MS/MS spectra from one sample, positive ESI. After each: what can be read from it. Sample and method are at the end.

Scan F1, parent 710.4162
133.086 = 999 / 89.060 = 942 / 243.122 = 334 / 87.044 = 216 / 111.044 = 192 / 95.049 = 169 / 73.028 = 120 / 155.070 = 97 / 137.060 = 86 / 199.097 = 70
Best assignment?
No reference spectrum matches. Formula candidates: C30H64NO17+ 0.19. Small ions: 89.060 C4H9O2+, 87.044 C4H7O2+, 73.028 C3H5O2+. Commonly read as 89.060 (polyethylene glycol unit), though other structures fit. Eluted at 12.6 min.

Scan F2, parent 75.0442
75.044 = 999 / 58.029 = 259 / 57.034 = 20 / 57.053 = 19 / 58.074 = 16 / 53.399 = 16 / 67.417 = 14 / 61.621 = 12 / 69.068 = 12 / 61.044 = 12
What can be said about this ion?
Ion C3H7O2+, likely [M+H]+ of C3H6O2; structure open. Eluted at 12.6 min.

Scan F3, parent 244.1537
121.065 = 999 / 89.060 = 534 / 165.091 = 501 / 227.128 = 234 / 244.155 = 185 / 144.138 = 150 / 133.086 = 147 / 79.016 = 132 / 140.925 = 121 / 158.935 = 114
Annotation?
Tentatively 2-[2-(2-phenoxyethoxy)ethoxy]ethanol, OCCOCCOCCOc1ccccc1 (C12H18O4, [M+NH4]+). Likely class: Phenol ethers. Estimated probability 0.60. Eluted at 12.6 min.
Chance of each structure for C12H18O4 [M+NH4]+: 2-[2-(2-phenoxyethoxy)ethoxy]ethanol, OCCOCCOCCOc1ccccc1 0.60; something else 0.40
Fragment ions: 244.155 = C12H22NO4+ (precursor); 227.128 = C12H19O4+; 165.091 = C10H13O2+; 133.086 = C6H13O3+; 121.065 = C8H9O+; 89.060 = C4H9O2+

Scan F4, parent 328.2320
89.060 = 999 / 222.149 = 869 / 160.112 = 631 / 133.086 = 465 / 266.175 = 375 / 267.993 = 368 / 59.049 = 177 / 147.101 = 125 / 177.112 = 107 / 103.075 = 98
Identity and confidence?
Tentative composition C14H34NO7+. Estimated probability 0.75. Eluted at 12.5 min.
Fragment ions: 177.112 = C8H17O4+; 160.112 = C11H14N+; 147.101 = C7H15O3+; 133.086 = C6H13O3+; 103.075 = C5H11O2+; 89.060 = C4H9O2+; 59.049 = C3H7O+

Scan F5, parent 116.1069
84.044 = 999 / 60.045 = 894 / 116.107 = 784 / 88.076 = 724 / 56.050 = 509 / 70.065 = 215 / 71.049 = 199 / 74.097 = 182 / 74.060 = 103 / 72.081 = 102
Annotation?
The ion is C6H14NO+. Estimated probability 1.00. Eluted at 12.5 min.
Fragment ions: 116.107 = C6H14NO+ (precursor); 88.076 = C4H10NO+; 74.097 = C4H12N+; 74.060 = C3H8NO+; 72.081 = C4H10N+; 71.049 = C4H7O+; 70.065 = C4H8N+; 60.045 = C2H6NO+; 56.050 = C3H6N+

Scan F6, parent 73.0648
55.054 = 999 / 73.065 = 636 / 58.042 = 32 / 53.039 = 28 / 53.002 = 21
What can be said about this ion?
Ion C4H9O+, likely [M+H]+ of C4H8O; structure open. Estimated probability 0.95. Eluted at 12.5 min.
Chance of each structure for C4H8O [M+H]+: Butanone, CCC(C)=O 0.47; 2-methylpropanal, CC(C)C=O 0.11; something else 0.42
Fragment ions: 73.065 = C4H9O+ (precursor); 55.054 = C4H7+

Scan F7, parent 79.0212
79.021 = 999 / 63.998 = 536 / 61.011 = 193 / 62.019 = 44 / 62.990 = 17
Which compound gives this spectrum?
[M+H]+ of C2H6OS: Dimethyl sulfoxide, C[S+](C)[O-]. Estimated probability 0.90. Eluted at 12.6 min.
Chance of each structure for C2H6OS [M+H]+: Dimethyl sulfoxide, C[S+](C)[O-] 0.90; something else 0.10
Fragment ions: 79.021 = C2H7OS+ (precursor); 61.011 = C2H5S+

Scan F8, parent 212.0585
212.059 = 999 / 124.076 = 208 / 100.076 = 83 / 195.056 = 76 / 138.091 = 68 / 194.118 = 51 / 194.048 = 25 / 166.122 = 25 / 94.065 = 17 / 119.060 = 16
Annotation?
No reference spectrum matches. Formula candidates: C9H11ClN3O+ 0.60; C8H11N3O2P+ 0.16. The first would be C9H10ClN3O as [M+H]+. Assuming C9H11ClN3O+: peaks explained: 194.048 C9H9ClN3+, 124.076 C7H10NO+, 119.060 C7H7N2+, 100.076 C5H10NO+, 94.065 C6H8N+. Neutral losses: H2O to 194.048. Eluted at 12.5 min.

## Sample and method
Mass spectrometer: Q Exactive HF
Sample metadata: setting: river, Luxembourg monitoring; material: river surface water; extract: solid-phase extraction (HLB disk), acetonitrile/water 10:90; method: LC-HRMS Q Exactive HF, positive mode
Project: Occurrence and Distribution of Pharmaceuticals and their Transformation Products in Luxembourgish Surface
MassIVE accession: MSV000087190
